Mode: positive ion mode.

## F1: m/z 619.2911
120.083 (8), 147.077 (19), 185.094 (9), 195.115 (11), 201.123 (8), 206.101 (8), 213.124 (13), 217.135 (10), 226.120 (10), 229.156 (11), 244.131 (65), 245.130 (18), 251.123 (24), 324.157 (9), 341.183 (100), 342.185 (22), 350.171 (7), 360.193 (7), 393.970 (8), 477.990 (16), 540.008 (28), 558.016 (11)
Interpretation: C29H43N6O7S+; most likely C29H42N6O7S as [M+H]+. No structure assigned. Elutes at 197 s.
Peak formulas, by exact mass: m/z 147.077 C5H11N2O3+; m/z 185.094 C8H13N2O3+; m/z 201.123 C9H17N2O3+; m/z 213.124 C10H17N2O3+; m/z 229.156 C11H21N2O3+
Possible structures for C29H42N6O7S [M+H]+ (probability): CSCCC(N)C(=O)NC(Cc1ccccc1)C(=O)N1CCCC1C(=O)N1CCCC1C(=O)NC(CCC(N)=O)C(=O)O (in silico), p=0.19; something else, p=0.81

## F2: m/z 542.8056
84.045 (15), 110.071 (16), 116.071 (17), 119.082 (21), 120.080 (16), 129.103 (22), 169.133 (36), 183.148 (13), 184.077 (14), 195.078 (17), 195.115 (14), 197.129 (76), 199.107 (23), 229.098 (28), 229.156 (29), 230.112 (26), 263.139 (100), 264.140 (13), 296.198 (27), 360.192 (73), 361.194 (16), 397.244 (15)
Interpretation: Low-mass fragments fit 116.071 C5H10NO2+. Elutes at 240 s.

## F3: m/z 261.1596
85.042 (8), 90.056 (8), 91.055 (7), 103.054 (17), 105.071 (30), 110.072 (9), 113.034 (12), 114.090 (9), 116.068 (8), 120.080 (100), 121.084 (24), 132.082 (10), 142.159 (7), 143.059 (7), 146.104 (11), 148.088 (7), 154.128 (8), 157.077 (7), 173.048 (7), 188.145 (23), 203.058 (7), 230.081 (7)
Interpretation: C15H21N2O2+; most likely C15H20N2O2 as [M+H]+. No structure assigned. Elutes at 242 s.
Peak formulas, by exact mass: m/z 90.056 C3H8NO2+; m/z 91.055 C7H7+; m/z 103.054 C8H7+; m/z 105.071 C8H9+; m/z 113.034 C4H5N2O2+; m/z 114.090 C6H12NO+; m/z 120.080 C8H10N+; m/z 132.082 C9H10N+; m/z 143.059 C9H7N2+; m/z 157.077 C10H9N2+; m/z 188.145 C13H18N+ loss of C2H3NO2

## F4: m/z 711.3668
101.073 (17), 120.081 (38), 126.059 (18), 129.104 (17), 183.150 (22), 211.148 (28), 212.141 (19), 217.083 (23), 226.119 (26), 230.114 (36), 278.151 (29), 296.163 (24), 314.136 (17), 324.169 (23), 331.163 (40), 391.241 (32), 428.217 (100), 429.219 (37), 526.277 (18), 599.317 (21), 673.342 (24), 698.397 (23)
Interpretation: Low-mass fragments fit 101.073 C4H9N2O+. Elutes at 248 s.

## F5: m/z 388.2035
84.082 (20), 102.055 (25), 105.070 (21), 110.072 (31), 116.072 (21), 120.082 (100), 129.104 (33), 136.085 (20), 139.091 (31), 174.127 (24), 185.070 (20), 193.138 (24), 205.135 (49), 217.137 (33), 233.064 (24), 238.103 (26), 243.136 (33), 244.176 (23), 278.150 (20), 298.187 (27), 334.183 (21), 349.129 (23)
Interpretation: Low-mass fragments fit 129.104 C6H13N2O+, 116.072 C5H10NO2+, 102.055 C4H8NO2+, 84.082 C5H10N+. Elutes at 249 s.

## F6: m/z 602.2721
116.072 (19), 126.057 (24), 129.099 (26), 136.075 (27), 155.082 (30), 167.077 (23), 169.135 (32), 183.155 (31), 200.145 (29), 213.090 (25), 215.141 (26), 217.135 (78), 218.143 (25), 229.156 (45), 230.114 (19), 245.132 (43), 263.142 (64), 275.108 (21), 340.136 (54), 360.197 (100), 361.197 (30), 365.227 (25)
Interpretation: Low-mass fragments fit 116.072 C5H10NO2+. Elutes at 250 s.

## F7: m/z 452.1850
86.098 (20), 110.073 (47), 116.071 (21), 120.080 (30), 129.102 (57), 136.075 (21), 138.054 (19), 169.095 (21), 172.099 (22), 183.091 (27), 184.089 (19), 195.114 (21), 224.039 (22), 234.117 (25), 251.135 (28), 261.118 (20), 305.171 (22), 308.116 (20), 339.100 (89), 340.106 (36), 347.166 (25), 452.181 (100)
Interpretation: Best ion formula, uncertain: C19H31N3NaO6S+. This ion alone may not settle the call. Elutes at 255 s.
Peak formulas, by exact mass: m/z 86.098 C5H12N+; m/z 116.071 C5H10NO2+; m/z 129.102 C6H13N2O+; m/z 136.075 C8H10NO+; m/z 169.095 C6H14N2NaO2+; m/z 224.039 C10H10NO3S+; m/z 234.117 C10H20NO3S+; m/z 251.135 C11H20N2NaO3+; m/z 452.181 C19H31N3NaO6S+ (precursor)

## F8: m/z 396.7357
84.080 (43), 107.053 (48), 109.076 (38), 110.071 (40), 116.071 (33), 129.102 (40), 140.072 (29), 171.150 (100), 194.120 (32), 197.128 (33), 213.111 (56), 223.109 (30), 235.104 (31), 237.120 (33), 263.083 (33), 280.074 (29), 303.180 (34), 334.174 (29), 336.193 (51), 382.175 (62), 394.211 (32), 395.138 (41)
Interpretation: Low-mass fragments fit 116.071 C5H10NO2+, 84.080 C5H10N+. Elutes at 260 s.

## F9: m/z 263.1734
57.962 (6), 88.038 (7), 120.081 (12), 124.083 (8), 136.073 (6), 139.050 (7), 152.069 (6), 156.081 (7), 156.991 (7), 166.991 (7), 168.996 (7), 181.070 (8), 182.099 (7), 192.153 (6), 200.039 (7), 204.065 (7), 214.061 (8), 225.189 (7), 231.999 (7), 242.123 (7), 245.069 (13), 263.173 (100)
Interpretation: Ion formula C13H24N2NaO2+; adduct and structure open. This ion alone may not settle the call. Elutes at 264 s.

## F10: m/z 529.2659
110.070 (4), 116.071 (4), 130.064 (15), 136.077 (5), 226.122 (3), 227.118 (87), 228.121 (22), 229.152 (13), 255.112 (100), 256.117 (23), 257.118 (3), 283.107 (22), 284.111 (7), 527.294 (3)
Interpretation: Best ion formula, uncertain: C27H37N4O7+. This ion alone may not settle the call. Elutes at 270 s.
Peak formulas, by exact mass: m/z 110.070 C5H8N3+; m/z 130.064 C9H8N+; m/z 136.077 C8H10NO+; m/z 227.118 C14H15N2O+; m/z 255.112 C15H15N2O2+

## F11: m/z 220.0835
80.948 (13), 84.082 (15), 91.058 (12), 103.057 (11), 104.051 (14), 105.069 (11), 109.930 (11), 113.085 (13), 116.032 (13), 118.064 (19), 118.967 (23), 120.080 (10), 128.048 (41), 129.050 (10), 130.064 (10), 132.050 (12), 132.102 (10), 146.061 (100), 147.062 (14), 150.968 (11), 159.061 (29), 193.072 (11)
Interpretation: Neutral losses: HCN to 193.072. Low-mass fragments fit 84.082 C5H10N+. Elutes at 273 s.

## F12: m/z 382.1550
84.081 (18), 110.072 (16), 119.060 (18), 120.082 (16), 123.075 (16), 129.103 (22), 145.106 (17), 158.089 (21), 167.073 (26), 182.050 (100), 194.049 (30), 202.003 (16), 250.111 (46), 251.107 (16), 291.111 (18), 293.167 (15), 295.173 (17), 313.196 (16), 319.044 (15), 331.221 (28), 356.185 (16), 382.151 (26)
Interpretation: Tentatively CSc1nc(NCC=C(C)C)c2ncn(C3OC(CO)C(O)C3O)c2n1 (C16H23N5O4S, [M+H]+). Elutes at 282 s.
Peak formulas, by exact mass: m/z 84.081 C5H10N+; m/z 110.072 C5H8N3+; m/z 119.060 C7H7N2+; m/z 120.082 C8H10N+; m/z 129.103 C6H13N2O+; m/z 145.106 C8H17S+; m/z 167.073 C6H15O3S+; m/z 382.151 C16H24N5O4S+ (precursor)
Possible structures for C16H23N5O4S [M+H]+ (probability): CSc1nc(NCC=C(C)C)c2ncn(C3OC(CO)C(O)C3O)c2n1, p=0.68; something else, p=0.32

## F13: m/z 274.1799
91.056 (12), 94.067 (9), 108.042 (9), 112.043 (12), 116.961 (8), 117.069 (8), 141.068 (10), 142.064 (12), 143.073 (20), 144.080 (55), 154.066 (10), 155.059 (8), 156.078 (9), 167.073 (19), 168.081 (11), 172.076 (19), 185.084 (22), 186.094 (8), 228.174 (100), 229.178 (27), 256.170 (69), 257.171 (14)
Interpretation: C17H24NO2+; most likely C17H23NO2 as [M+H]+. No structure assigned. Elutes at 309 s.
Peak formulas, by exact mass: m/z 91.056 C7H7+; m/z 94.067 C6H8N+; m/z 117.069 C9H9+; m/z 142.064 C10H8N+; m/z 144.080 C10H10N+; m/z 172.076 C11H10NO+; m/z 228.174 C16H22N+ loss of CH2O2; m/z 256.170 C17H22NO+ loss of H2O

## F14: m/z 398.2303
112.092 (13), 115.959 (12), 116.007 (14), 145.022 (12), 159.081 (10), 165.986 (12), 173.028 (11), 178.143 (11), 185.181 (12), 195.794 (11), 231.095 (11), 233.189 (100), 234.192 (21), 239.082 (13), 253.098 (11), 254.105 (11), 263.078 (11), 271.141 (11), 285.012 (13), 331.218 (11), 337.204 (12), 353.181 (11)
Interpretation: Best ion formula, uncertain: C17H37NO7P+. This scan alone may not settle the call. Some main peaks are unassigned, so the spectrum may be mixed. Elutes at 322 s.

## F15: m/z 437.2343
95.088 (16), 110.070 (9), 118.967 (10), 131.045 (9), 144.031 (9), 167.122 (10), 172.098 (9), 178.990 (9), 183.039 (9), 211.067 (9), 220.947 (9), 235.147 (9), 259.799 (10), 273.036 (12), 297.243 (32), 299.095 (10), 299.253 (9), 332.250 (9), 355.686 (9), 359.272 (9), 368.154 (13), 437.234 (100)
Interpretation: No annotation. Elutes at 343 s.

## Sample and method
Source given for the study: environmental samples
Instrument: maXis
Preparation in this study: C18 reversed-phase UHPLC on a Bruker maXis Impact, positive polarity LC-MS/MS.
Material: bacterial isolate
Setting: cave
Data set: Cave Bacteria Metabolic Profiling
MassIVE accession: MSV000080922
